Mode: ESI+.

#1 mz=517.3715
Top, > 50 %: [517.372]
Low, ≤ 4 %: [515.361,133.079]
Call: Best ion formula, uncertain: C26H54NaO8+. This scan alone may not settle the call. RT = 284 s

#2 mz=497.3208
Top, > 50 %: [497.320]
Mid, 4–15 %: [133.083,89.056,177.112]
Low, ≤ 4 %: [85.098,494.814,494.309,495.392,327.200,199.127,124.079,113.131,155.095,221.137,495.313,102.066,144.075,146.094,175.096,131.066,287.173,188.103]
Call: By mass alone: 113.131 C8H17+. No formula scored well. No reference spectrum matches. RT = 286 s

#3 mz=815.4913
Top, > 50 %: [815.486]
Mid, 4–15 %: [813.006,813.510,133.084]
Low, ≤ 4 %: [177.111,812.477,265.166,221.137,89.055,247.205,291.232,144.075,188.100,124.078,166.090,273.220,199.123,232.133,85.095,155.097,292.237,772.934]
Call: By mass alone: 144.075 C5H10N3O2+. No formula scored well. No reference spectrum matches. RT = 275 s

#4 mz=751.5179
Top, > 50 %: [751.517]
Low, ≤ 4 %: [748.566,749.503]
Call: Composition C37H76NaO13+; not identified further. Another ion of the same compound would help confirm this. RT = 288 s

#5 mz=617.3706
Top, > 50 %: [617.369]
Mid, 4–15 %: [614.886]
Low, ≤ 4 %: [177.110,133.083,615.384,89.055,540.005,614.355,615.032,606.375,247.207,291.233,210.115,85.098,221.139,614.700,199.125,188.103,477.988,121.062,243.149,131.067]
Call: Best ion formula, uncertain: C28H57O14+. This scan alone may not settle the call. RT = 279 s

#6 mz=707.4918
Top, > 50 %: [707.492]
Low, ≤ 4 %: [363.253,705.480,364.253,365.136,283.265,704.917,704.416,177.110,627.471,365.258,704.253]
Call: Best ion formula, uncertain: C35H72NaO12+. Another ion of the same compound would help confirm this. RT = 288 s

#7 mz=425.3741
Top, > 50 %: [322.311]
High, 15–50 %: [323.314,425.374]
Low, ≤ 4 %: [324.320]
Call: Tentatively CCCCCCCCC=CCCCCCCCC(=O)NCCC[N+](C)(C)CC(=O)[O-] or a related isomer (C25H48N2O3, [M+H]+). RT = 272 s.
Possible structures for C25H48N2O3 [M+H]+ (probability): CCCCCCCCC=CCCCCCCCC(=O)NCCC[N+](C)(C)CC(=O)[O-] (69%); other (31%)
Annotated peaks: 322.311: C21H40NO+ loss of C4H9NO2; 425.374: C25H49N2O3+ precursor

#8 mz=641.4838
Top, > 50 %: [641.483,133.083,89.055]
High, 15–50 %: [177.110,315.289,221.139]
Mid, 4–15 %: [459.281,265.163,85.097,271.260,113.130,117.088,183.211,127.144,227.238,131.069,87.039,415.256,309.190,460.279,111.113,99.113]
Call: Composition C33H69O11+; not identified further. RT = 292 s

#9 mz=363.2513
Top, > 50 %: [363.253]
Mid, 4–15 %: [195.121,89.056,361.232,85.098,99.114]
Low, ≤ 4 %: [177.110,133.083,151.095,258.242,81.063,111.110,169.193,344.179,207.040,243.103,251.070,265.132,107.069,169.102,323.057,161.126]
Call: Best ion formula, uncertain: C22H35O4+. This spectrum alone may not be enough to confirm it. RT = 287 s

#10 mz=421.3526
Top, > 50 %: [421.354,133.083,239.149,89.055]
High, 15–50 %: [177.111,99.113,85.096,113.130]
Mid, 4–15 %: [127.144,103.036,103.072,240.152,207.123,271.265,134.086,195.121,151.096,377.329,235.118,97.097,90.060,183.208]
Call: Composition C23H49O6+; not identified further. This scan alone may not settle the call. Some main peaks are unassigned, so the spectrum may be mixed. RT = 294 s

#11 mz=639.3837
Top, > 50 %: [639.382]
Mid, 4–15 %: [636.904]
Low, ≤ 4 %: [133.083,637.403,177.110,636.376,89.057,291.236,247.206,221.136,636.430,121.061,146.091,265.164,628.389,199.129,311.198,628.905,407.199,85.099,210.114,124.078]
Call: By mass alone: 85.099 C6H13+. No formula scored well. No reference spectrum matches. RT = 279 s

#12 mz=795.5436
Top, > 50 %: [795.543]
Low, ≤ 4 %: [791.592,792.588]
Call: Best ion formula, uncertain: C39H80NaO14+. Another ion of the same compound would help confirm this. RT = 290 s

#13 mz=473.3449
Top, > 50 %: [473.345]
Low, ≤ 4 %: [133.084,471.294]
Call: Likely formula C24H50O7 ([M+Na]+, ion C24H50NaO7+). This scan alone may not settle the call. RT = 284 s.
Possible structures for C24H50O7 [M+Na]+ (probability): Hexaethylene glycol monododecyl ether, CCCCCCCCCCCCOCCOCCOCCOCCOCCOCCO (33%); other (67%)

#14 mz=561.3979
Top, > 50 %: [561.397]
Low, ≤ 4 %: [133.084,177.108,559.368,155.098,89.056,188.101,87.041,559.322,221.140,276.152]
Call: Tentatively Octaethylene glycol monododecyl ether, CCCCCCCCCCCCOCCOCCOCCOCCOCCOCCOCCOCCO or a related isomer (C28H58O9, [M+Na]+). RT = 284 s

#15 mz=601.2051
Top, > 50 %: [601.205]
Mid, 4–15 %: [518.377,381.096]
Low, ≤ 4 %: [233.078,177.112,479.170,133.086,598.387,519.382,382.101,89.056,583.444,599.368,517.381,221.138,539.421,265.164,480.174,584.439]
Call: Best ion formula, uncertain: C25H38NaO15+. This spectrum alone may not be enough to confirm it. RT = 286 s.
Annotated peaks: 133.086: C6H13O3+; 177.112: C8H17O4+; 221.138: C10H21O5+; 265.164: C12H25O6+; 381.096: C12H22NaO12+; 601.205: C25H38NaO15+ precursor

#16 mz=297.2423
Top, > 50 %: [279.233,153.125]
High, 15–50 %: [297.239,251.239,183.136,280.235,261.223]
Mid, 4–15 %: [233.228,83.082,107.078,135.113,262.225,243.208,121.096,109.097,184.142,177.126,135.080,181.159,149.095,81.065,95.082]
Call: Likely formula C18H32O3 ([M+H]+, ion C18H33O3+). RT = 285 s

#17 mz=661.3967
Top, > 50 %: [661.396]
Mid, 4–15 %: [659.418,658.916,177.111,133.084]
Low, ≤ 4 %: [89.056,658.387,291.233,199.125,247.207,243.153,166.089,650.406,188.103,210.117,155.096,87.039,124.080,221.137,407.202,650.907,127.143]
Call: Best ion formula, uncertain: C30H61O15+. RT = 278 s

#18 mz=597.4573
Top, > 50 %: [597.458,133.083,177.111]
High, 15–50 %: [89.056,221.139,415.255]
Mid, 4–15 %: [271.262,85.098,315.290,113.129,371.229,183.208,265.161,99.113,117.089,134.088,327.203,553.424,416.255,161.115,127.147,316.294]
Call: Likely formula C31H64O10 ([M+H]+, ion C31H65O10+). RT = 293 s

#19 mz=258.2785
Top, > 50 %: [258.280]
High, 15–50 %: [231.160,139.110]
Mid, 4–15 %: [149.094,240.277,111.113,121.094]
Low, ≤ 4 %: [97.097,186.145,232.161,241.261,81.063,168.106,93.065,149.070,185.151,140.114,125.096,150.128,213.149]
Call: Best ion formula, uncertain: C16H36NO+. This scan alone may not settle the call. RT = 272 s

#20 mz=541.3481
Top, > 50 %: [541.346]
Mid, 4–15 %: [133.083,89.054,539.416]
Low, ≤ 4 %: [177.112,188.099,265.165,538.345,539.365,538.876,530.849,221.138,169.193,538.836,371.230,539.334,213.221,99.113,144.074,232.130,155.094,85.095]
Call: By mass alone: 169.193 C12H25+. No formula scored well. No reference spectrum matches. RT = 286 s

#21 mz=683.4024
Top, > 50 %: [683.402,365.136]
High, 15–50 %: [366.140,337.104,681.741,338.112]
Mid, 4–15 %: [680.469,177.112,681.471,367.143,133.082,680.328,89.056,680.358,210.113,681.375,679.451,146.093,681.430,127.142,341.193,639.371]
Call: Formula candidates: C36H59O12+ (score 0.13, explains 57%). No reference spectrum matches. RT = 273 s

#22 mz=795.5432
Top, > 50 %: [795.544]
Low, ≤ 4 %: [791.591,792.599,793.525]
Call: Best ion formula, uncertain: C39H80NaO14+. Another ion of the same compound would help confirm this. RT = 287 s

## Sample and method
Sample origin: Homo sapiens
Mass spectrometer: maXis
Study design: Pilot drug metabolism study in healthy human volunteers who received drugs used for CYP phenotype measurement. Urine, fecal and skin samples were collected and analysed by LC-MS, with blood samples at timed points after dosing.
Sample metadata: clinical group: healthy; material: skin
Title: DrugMetabolism
